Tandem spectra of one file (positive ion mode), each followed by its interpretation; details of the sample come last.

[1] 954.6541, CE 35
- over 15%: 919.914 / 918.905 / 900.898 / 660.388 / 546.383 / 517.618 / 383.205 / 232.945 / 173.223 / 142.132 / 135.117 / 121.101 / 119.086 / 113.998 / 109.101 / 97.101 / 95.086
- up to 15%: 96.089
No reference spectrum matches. No formula scored well. Small ions: 135.117 C10H15+, 121.101 C9H13+, 119.086 C9H11+, 109.101 C8H13+, 97.101 C7H13+, 95.086 C7H11+. It comes off at 14.6 min.

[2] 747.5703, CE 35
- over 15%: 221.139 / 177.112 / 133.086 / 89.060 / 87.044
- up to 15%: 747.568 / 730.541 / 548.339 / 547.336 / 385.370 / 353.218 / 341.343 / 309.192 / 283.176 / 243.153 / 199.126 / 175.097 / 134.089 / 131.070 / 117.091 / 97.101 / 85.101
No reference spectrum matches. No formula scored well. Small ions: 131.070 C6H11O3+, 117.091 C6H13O2+, 89.060 C4H9O2+, 87.044 C4H7O2+, 85.101 C6H13+. Commonly read as 89.060 (polyethylene glycol unit), though other structures fit. The spectrum may be mixed. It comes off at 14.6 min.

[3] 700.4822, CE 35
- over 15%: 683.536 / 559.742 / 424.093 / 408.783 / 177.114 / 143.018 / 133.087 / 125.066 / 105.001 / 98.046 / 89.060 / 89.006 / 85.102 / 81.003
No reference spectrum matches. No formula scored well. Small ions: 89.060 C4H9O2+, 85.102 C6H13+. Commonly read as 89.060 (polyethylene glycol unit), though other structures fit. It comes off at 14.7 min.

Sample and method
Species: Homo sapiens
Mass spectrometer: Obitrap ID-X Tribrid
Decomposition stage: Skeletonised
Method: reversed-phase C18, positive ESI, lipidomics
Time: 219 days post-mortem
Clinical group: deceased body donor
Material: tibial bone
Data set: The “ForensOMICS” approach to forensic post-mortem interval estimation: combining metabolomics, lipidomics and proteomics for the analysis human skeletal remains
